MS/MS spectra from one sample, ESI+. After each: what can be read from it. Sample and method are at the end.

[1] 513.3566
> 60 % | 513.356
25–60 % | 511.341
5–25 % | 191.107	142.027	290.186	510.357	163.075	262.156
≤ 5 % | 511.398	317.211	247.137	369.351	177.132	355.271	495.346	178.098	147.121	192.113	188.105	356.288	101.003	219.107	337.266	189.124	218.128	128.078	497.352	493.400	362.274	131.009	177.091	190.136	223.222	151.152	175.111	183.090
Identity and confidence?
Tentative composition C30H50NaO5+. This scan alone may not settle the call. tR 10.2 min.
Chance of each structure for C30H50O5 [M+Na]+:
- Cycloastragenol, CC(C)(O)C1CCC(C)(C2C(O)CC3(C)C4CC(O)C5C(C)(C)C(O)CCC56CC46CCC23C)O1 (0.11)
- not listed (0.89)
Peak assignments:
- 175.111 C10H16NaO+
- 191.107 C12H15O2+
- 495.346 C30H48NaO4+
- 513.356 C30H50NaO5+ precursor

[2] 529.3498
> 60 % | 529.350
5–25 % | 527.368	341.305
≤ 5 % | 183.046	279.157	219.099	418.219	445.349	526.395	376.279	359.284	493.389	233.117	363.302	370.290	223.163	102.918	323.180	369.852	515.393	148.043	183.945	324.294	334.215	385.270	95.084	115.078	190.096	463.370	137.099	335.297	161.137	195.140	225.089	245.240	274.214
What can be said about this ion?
Tentative composition C30H50NaO6+. This scan alone may not settle the call. tR 10.2 min.
Peak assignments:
- 183.046 C12H7O2+
- 195.140 C12H19O2+
- 219.099 C11H16NaO3+
- 225.089 C13H14NaO2+
- 279.157 C14H24NaO4+
- 335.297 C22H39O2+
- 341.305 C21H41O3+
- 359.284 C20H39O5+
- 385.270 C23H38NaO3+
- 529.350 C30H50NaO6+ precursor

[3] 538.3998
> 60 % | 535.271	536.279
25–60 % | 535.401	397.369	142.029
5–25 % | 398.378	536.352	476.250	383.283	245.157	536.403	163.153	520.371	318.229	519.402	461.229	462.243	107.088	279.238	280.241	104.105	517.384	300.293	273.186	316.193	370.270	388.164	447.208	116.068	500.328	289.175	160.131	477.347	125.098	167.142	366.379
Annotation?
Tentative composition C31H57NO4P+. This scan alone may not settle the call. Some main peaks are unassigned, so the spectrum may be mixed. tR 10.3 min.

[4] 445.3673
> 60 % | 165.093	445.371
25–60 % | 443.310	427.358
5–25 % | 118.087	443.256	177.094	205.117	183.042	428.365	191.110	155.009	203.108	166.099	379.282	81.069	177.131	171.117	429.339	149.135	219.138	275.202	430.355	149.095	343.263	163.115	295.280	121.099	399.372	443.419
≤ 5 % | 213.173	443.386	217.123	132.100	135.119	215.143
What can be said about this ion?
Tentative composition C29H49O3+. This scan alone may not settle the call. tR 10.3 min.
Peak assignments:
- 81.069 C6H9+
- 135.119 C10H15+
- 165.093 C10H13O2+
- 171.117 C13H15+
- 203.108 C13H15O2+
- 215.143 C15H19O+
- 217.123 C14H17O2+
- 219.138 C14H19O2+
- 275.202 C18H27O2+
- 343.263 C23H35O2+
- 427.358 C29H47O2+
- 429.339 C28H45O3+
- 445.371 C29H49O3+ precursor

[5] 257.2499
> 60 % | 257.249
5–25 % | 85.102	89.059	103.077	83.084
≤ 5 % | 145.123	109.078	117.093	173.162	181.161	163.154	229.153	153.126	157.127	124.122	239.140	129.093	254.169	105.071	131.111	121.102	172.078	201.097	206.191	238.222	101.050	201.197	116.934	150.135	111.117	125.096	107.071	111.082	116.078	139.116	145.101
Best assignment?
Low-mass fragments fit 129.093 C7H13O2+, 111.117 C8H15+, 103.077 C5H11O2+, 85.102 C6H13+. tR 10.3 min.

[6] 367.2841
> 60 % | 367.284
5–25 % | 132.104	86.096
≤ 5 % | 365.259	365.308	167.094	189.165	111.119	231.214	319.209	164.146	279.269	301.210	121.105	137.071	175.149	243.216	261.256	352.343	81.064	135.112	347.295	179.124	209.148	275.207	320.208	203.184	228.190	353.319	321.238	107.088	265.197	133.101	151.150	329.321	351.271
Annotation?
Low-mass fragments fit 151.150 C11H19+, 135.112 C5H15N2O2+, 132.104 C6H14NO2+, 111.119 C8H15+, 86.096 C5H12N+. Often a marker: 86.096 (leucine or isoleucine immonium); isomers are possible. tR 10.3 min.

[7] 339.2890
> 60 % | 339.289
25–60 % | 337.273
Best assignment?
Tentative composition C21H39O3+. This scan alone may not settle the call. tR 10.3 min.

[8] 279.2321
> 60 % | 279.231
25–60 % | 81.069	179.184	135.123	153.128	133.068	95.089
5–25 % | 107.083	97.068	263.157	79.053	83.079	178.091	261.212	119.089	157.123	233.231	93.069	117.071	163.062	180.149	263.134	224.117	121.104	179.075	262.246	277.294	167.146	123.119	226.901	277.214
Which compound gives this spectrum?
Tentative composition C16H32NaO2+. This ion alone may not settle the call. tR 10.3 min.

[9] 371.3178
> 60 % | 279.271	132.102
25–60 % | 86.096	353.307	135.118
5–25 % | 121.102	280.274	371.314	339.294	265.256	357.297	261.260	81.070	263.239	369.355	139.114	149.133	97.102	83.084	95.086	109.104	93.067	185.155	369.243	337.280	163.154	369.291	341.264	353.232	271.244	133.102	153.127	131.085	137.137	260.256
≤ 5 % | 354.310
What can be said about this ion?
Mass differences fit H2O to 353.307, CH4O to 339.294. Low-mass fragments fit 149.133 C11H17+, 135.118 C10H15+, 133.102 C10H13+, 121.102 C9H13+, 97.102 C7H13+, 95.086 C7H11+, 86.096 C5H12N+. Often a marker: 86.096 (leucine or isoleucine immonium); isomers are possible. tR 10.3 min.

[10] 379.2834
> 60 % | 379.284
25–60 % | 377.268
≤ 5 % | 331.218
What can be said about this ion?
Tentative composition C21H40NaO4+. This scan alone may not settle the call. tR 10.4 min.

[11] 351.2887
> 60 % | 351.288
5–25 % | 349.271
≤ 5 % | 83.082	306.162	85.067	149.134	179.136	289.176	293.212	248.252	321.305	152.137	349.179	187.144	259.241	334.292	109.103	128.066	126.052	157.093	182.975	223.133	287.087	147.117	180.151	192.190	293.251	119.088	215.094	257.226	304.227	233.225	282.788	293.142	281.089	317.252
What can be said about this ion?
Composition C20H40NaO3+; not identified further. This ion alone may not settle the call. tR 10.4 min.

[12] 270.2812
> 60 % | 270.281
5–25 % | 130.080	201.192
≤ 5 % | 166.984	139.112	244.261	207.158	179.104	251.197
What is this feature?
Tentative composition C17H36NO+. This scan alone may not settle the call. tR 10.4 min.

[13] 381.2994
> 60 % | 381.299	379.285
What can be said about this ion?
Tentative composition C21H42NaO4+. tR 10.4 min.

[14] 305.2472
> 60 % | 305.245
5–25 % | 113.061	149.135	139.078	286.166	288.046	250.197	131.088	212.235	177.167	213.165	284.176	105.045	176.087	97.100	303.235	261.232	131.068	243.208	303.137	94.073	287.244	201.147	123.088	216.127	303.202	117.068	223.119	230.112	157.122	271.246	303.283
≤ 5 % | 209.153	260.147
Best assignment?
Low-mass fragments fit 113.061 C6H9O2+, 97.100 C7H13+. tR 10.4 min.

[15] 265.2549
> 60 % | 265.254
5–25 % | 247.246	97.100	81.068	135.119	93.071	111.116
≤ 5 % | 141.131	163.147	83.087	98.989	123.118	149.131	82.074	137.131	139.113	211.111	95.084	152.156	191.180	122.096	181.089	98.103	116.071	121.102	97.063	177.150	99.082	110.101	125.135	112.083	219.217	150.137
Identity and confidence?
Composition C18H33O+; not identified further. tR 10.5 min.

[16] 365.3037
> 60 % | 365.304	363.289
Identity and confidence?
Composition C21H42NaO3+; not identified further. This ion alone may not settle the call. tR 10.5 min.

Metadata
Source: Mus musculus
MS platform: maXis
Sample: material: feces; time: 11 months; extract: ethanol-water (9:1); antibiotics: none; health: obese, CD8KO; strain: C57Bl/6; method: reverse phase C18, ESI positive, maXis Impact HD; treatment: high-fat diet; genotype: Cd8a knockout
Dataset: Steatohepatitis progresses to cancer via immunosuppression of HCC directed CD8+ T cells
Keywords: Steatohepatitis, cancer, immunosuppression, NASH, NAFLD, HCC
